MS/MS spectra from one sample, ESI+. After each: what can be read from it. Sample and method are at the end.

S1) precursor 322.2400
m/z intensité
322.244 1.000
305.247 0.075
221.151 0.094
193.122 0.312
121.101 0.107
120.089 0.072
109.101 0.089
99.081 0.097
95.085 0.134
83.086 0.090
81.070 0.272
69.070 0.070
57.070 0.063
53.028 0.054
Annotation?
Small ions: 121.101 C9H13+, 95.085 C7H11+, 81.070 C6H9+. Formula: undetermined. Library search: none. RT 7.2 min.

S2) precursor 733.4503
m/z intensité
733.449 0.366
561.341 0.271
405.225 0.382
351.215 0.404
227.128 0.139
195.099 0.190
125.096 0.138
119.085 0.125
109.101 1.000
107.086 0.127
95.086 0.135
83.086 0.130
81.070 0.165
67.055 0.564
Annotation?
Peaks explained: 405.225 C21H34NaO6+, 351.215 C18H32NaO5+, 195.099 C9H16NaO3+, 109.101 C8H13+, 81.070 C6H9+, 67.055 C5H7+. Ion formula probably C39H66NaO11+. RT 7.1 min.

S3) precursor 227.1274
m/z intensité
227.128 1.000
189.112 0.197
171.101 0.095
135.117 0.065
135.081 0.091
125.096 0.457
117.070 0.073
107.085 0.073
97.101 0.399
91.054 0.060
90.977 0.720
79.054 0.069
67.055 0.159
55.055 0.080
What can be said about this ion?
Fragment formulas: 125.096 C8H13O+, 97.101 C7H13+. Ion formula C12H19O4+; adduct and structure open. RT 7.2 min.

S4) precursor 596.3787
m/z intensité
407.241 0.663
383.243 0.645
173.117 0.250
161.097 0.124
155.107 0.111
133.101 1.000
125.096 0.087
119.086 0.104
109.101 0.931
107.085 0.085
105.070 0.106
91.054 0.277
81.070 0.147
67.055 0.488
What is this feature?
Ranked ion formulas (unconfirmed): C32H54NO9+, score 0.83. If right, neutral C32H50O9, [M+NH4]+. Under C32H54NO9+: peaks explained: 133.101 C10H13+, 109.101 C8H13+. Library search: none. RT 7.1 min.

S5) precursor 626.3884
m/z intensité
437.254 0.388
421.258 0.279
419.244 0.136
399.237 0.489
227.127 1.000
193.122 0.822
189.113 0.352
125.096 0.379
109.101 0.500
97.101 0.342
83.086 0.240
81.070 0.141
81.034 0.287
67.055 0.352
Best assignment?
Ranked ion formulas (unconfirmed): C33H56NO10+, score 0.80. If right, neutral C33H52O10, [M+NH4]+. Under C33H56NO10+: peaks explained: 227.127 C12H19O4+, 193.122 C12H17O2+, 109.101 C8H13+. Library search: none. RT 7.4 min.

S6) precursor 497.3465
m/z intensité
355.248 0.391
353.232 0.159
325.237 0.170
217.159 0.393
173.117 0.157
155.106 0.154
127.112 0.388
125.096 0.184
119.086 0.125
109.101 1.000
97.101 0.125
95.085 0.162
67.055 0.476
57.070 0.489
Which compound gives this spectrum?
Assigned ions: 109.101 C8H13+, 57.070 C4H9+. Ion formula probably C28H49O7+. RT 7.3 min.

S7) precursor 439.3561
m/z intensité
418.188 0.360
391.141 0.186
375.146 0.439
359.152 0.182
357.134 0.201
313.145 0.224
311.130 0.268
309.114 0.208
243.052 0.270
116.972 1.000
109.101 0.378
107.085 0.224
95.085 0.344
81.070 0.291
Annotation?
Peaks explained: 109.101 C8H13+, 107.085 C8H11+, 95.085 C7H11+, 81.070 C6H9+. Ion formula probably C30H47O2+. Some main peaks are unassigned, so the spectrum may be mixed. RT 7.5 min.

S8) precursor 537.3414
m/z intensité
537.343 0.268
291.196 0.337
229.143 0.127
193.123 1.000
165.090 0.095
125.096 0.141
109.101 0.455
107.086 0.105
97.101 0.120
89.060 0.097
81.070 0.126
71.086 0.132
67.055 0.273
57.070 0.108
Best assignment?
Main product ions: 291.196 C18H27O3+, 193.123 C12H17O2+, 109.101 C8H13+. Ion formula probably C30H49O8+. RT 7.2 min.

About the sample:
Instrument: Q Exactive
Preparation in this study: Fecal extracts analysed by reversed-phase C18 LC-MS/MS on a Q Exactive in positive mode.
Run details: run type: medium control
Study: ONR Primary - Rat - fecal
